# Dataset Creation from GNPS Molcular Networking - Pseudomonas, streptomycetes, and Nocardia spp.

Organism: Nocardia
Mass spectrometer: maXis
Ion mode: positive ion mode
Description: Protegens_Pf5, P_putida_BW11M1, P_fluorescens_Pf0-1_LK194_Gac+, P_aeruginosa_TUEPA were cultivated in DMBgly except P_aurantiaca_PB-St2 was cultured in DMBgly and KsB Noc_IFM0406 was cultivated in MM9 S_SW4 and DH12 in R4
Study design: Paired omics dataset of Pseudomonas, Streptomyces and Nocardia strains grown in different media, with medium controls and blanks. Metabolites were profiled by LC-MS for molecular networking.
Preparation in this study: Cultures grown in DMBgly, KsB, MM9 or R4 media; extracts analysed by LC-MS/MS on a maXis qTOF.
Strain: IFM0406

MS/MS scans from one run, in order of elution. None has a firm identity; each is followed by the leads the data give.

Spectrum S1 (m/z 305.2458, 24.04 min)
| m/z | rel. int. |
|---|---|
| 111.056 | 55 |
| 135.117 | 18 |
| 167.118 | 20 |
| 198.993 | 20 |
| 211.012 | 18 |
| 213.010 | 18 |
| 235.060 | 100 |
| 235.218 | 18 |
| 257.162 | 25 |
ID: Fragments with one fitting formula: 135.117 C10H15+. Formula: undetermined. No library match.

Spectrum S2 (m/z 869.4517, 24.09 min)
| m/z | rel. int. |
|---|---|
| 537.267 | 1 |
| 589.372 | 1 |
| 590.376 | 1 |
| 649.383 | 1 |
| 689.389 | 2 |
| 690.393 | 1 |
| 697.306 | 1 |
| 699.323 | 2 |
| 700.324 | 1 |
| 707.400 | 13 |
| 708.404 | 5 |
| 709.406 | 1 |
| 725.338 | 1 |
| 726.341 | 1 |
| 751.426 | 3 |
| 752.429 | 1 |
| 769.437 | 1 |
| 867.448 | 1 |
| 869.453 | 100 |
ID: Mass differences fit C6H10O5 to 707.400, C6H12O6 to 689.389. C42H70NaO17+; most likely C42H70O17 as [M+Na]+. No structure assigned. Confidence 0.75.

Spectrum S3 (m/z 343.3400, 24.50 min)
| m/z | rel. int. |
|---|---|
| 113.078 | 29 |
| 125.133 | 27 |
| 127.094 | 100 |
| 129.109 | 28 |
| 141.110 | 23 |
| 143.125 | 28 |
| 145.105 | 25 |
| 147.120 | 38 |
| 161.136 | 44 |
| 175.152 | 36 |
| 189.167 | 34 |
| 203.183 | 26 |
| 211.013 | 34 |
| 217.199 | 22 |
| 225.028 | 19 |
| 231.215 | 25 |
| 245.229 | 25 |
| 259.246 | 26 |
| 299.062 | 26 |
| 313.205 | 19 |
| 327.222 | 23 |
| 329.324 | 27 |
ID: Fragments with one fitting formula: 125.133 C9H17+. Formula: undetermined. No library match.
